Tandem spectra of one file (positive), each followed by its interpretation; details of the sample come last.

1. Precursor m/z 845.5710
240.233[19] <C15H30NO+>
241.240[3]
423.290[100]
424.293[20]
445.284[3]
845.575[59] <precursor>
Result: Ion formula probably C40H85N4O10S2+. (p = 0.71). Eluted at 7.1 min.

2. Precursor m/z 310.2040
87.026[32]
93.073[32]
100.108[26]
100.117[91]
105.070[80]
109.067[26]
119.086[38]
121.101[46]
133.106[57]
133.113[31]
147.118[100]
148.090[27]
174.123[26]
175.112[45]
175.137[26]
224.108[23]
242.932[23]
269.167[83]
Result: Ion formula probably C17H28NO4+. This scan alone may not settle the call. Eluted at 7.3 min.

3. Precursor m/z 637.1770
149.024[33] <C8H5O3+>
189.056[5] <C11H9O3+>
207.065[100] <C11H11O4+>
208.071[8]
247.099[4]
265.107[49] <C14H17O5+>
266.112[5]
355.082[13] <C19H15O7+>
413.124[25] <C22H21O8+>
414.132[4]
471.168[11]
561.139[7] <C23H29O16+>
619.182[20]
620.187[7]
Result: Ion formula probably C29H33O16+. (p = 0.55). Eluted at 8.4 min.

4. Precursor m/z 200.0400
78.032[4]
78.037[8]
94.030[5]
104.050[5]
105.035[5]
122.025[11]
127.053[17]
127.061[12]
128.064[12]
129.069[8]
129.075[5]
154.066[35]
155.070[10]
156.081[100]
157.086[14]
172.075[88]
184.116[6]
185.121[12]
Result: Reads as calcium adduct ion (CaC5H12N4S+). (p = 0.50). Eluted at 4.6 min.

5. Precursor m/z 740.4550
87.045[4]
89.062[32]
131.069[8] <C6H11O3+>
133.086[100] <C6H13O3+>
134.093[5]
175.098[8] <C8H15O4+>
177.112[49] <C8H17O4+>
219.121[8] <C10H19O5+>
221.141[17]
265.163[10] <C12H25O6+>
309.192[7] <C14H29O7+>
353.222[8]
397.250[5] <C29H33O+>
415.265[4]
486.320[5]
723.439[78] <C32H67O17+>
724.443[25]
740.463[60] <precursor>
Result: Tentatively HO-PEG16-OH, OCCOCCOCCOCCOCCOCCOCCOCCOCCOCCOCCOCCOCCOCCOCCOCCO (C32H66O17, [M+NH4]+). Likely class: Organooxygen compounds. (p = 0.67). Eluted at 4.9 min.
Ranked candidates for C32H66O17 [M+NH4]+: HO-PEG16-OH, OCCOCCOCCOCCOCCOCCOCCOCCOCCOCCOCCOCCOCCOCCOCCOCCO: 0.67; other: 0.33

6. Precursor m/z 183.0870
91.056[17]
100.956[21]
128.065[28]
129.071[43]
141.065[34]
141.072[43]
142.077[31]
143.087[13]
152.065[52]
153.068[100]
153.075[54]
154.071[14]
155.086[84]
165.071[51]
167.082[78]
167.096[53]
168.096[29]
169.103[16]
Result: Ion formula probably C6H15O6+. Much of the strong signal is not assigned to this ion. Eluted at 6.5 min.

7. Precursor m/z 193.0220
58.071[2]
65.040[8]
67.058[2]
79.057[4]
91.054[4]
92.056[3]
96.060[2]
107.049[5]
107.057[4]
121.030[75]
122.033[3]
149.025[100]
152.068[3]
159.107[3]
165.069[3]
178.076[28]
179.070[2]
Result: Reads as calcium adduct ion (CaC5H13O3S+). (p = 0.51). Eluted at 6.5 min.

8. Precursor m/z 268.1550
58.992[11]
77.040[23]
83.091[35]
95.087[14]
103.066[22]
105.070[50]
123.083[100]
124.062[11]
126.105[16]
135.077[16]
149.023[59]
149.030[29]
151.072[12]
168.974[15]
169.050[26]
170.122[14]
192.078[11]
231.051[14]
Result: Ion formula probably C14H22NO4+. Much of the strong signal is not assigned to this ion. Eluted at 5.6 min.

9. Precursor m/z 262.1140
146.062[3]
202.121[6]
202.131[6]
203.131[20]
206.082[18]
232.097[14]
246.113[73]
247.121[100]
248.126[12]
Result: Reads as calcium adduct ion (CaC10H24NO2S+). (p = 0.55). Eluted at 9.3 min.

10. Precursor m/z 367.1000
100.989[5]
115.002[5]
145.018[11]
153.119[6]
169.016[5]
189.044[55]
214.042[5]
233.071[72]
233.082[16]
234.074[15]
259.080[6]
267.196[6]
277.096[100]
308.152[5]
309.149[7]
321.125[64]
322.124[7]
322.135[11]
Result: Reads as iron adduct ion (FeC12H27N2O5S+). (p = 0.52). Eluted at 3.1 min.

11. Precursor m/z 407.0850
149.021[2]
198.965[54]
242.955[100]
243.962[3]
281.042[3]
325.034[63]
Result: Likely inorganic or metal-containing ion. (p = 0.80). Eluted at 6.7 min.

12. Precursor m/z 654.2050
149.025[20] <C8H5O3+>
189.055[2]
207.066[100] <C11H11O4+>
208.070[6]
247.100[2]
265.108[64] <C14H17O5+>
266.111[5]
355.084[6]
413.124[37] <C22H21O8+>
414.128[5]
471.166[26]
472.173[5] <C28H26NO6+>
561.141[9] <C23H29O16+>
562.147[2]
619.181[54]
620.187[15]
Result: Ion formula probably C29H36NO16+. This ion alone may not settle the call. (p = 0.64). Eluted at 8.4 min.

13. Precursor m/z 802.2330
149.019[4]
149.033[5]
207.066[100] <C11H11O4+>
208.068[5]
355.081[4] <C19H15O7+>
413.125[86]
414.130[12]
561.142[7]
619.182[46] <C33H31O12+>
620.190[21] <C36H30NO9+>
767.202[29] <C41H35O15+>
768.207[10]
Result: Ion formula probably C41H40NO16+. Likely class: Carboxylic acids and derivatives. (p = 0.74). Eluted at 9.1 min.

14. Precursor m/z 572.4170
85.101[3]
87.044[5] <C4H7O2+>
89.060[37]
131.069[4] <C6H11O3+>
133.086[100]
141.164[9] <C10H21+>
175.091[3]
177.113[27]
178.115[3]
179.127[3]
221.140[8]
273.249[3]
327.195[3]
371.225[7]
395.277[4]
415.240[3]
415.258[11]
555.414[3]
Result: Ion formula probably C31H58NO8+. This scan alone may not settle the call. (p = 0.72). Eluted at 9.5 min.

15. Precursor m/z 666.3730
87.047[11]
89.061[26]
103.035[33]
103.041[30]
133.086[100] <C6H13O3+>
175.098[27] <C8H15O4+>
177.112[22] <C8H17O4+>
177.119[48]
191.098[15]
219.126[18]
221.142[17]
235.117[19] <C10H19O6+>
421.117[12]
477.106[13]
496.307[11] <C23H46NO10+>
616.499[11]
649.351[25]
649.375[18]
Result: Ion formula probably C31H56NO14+. The call may need more than this one scan. (p = 0.67). Eluted at 4.7 min.

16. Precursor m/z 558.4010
59.050[21] <C3H7O+>
89.063[7]
105.076[10]
115.077[16]
117.092[100] <C6H13O2+>
117.099[50]
118.096[21]
159.136[7]
175.132[56] <C9H19O3+>
175.143[15]
230.054[6]
233.170[15]
233.181[20]
251.196[9]
309.230[6]
478.224[11]
517.092[6]
523.223[6]
Result: Ion formula probably C30H56NO8+. (p = 0.59). Eluted at 7.9 min.

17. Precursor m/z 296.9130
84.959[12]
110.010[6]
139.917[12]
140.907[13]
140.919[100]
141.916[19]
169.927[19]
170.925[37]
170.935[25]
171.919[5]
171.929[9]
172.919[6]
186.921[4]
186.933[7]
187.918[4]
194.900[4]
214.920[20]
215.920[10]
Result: Likely inorganic or metal-containing ion. (p = 0.80). Eluted at 0.4 min.

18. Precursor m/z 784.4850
87.048[7]
89.060[33] <C4H9O2+>
89.068[6]
133.086[100] <C6H13O3+>
136.085[5]
175.102[9]
177.114[61]
221.141[12]
265.164[7] <C12H25O6+>
309.193[6] <C14H29O7+>
353.224[8] <C27H29+>
397.250[6] <C29H33O+>
441.267[6]
441.283[9]
723.438[6] <C32H67O17+>
767.462[94] <C34H71O18+>
768.466[38]
784.494[85] <precursor>
Result: Ion formula probably C34H74NO18+. Likely class: Organooxygen compounds. (p = 0.80). Eluted at 5.0 min.

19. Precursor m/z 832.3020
149.023[18] <C8H5O3+>
194.068[3]
221.235[3]
237.077[9] <C12H13O5+>
263.092[2]
281.096[2]
282.118[3]
325.127[2]
345.984[2]
390.125[2]
473.146[100]
473.171[10]
474.132[5] <C12H28NO18+>
474.152[23]
517.184[15] <C30H29O8+>
709.215[43]
710.187[3]
710.215[8]
Result: Ion formula probably C40H50NO18+. (p = 0.82). Eluted at 7.2 min.

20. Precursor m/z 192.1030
65.039[4] <C5H5+>
72.041[2]
91.055[96] <C7H7+>
92.053[4]
92.058[4]
93.063[3]
119.051[100] <C8H7O+>
120.050[5]
120.056[5]
121.028[29] <C7H5O2+>
133.016[2]
149.023[35]
149.034[9]
151.058[21]
152.054[5]
178.079[6]
Result: Ion formula probably C11H14NO2+. (p = 0.69). Eluted at 6.5 min.

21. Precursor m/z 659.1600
171.008[5]
207.066[18] <C11H11O4+>
229.048[100]
230.051[9]
265.109[50] <C14H17O5+>
266.116[4]
409.083[4] <C11H21O16+>
435.106[5]
471.167[14]
Result: Ion formula probably C29H32NaO16+. This scan alone may not settle the call. (p = 0.69). Eluted at 8.4 min.

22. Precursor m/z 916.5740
89.061[10] <C4H9O2+>
113.073[2]
131.069[2]
131.083[3]
133.087[15] <C6H13O3+>
134.090[3]
177.110[8]
221.139[4] <C10H21O5+>
222.136[2]
309.193[3]
491.003[4]
529.323[2]
573.351[3]
674.532[2]
899.548[27] <C40H83O21+>
900.530[4] <C39H82NO21+>
900.565[7]
916.572[100] <precursor>
Result: Likely formula C40H82O21 ([M+NH4]+, ion C40H86NO21+). (p = 0.74). Eluted at 5.3 min.
Ranked candidates for C40H82O21 [M+NH4]+: OCCOCCOCCOCCOCCOCCOCCOCCOCCOCCOCCOCCOCCOCCOCCOCCOCCOCCOCCOCCO: 0.38; other: 0.62

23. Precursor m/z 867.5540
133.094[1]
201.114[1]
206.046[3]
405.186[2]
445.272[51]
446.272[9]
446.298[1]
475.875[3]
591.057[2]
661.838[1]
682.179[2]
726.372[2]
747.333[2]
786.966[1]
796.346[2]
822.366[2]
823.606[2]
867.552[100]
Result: Ion formula probably C40H84N4NaO10S2+. This ion alone may not settle the call. (p = 0.69). Eluted at 7.1 min.

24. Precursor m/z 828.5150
89.061[16] <C4H9O2+>
89.069[3]
131.071[6] <C6H11O3+>
133.086[46] <C6H13O3+>
175.097[4] <C8H15O4+>
177.113[24] <C8H17O4+>
221.132[4] <C17H17+>
221.141[10]
265.168[8]
309.191[8] <C14H29O7+>
353.221[5]
397.242[5] <C18H37O9+>
441.270[4] <C20H41O10+>
485.308[3]
811.493[73] <C36H75O19+>
812.488[18] <C35H74NO19+>
812.516[10]
828.517[100] <precursor>
Result: Ion formula probably C36H78NO19+. (p = 0.61). Eluted at 5.1 min.

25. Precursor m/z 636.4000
89.063[43]
133.087[100] <C6H13O3+>
133.096[19]
151.099[14]
175.096[11] <C8H15O4+>
177.111[27] <C8H17O4+>
177.122[9]
187.134[9] <C10H19O3+>
232.171[12] <C15H22NO+>
257.177[9]
327.201[14] <C14H31O8+>
382.213[12]
407.277[9]
619.242[9]
619.391[34]
619.412[14]
620.381[8]
620.404[16]
Result: Ion formula probably C31H58NO12+. The call may need more than this one scan. (p = 0.54). Eluted at 5.3 min.

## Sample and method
Run type: blank
Dataset: CoverCrop RootExudates LCMS/MS DDA
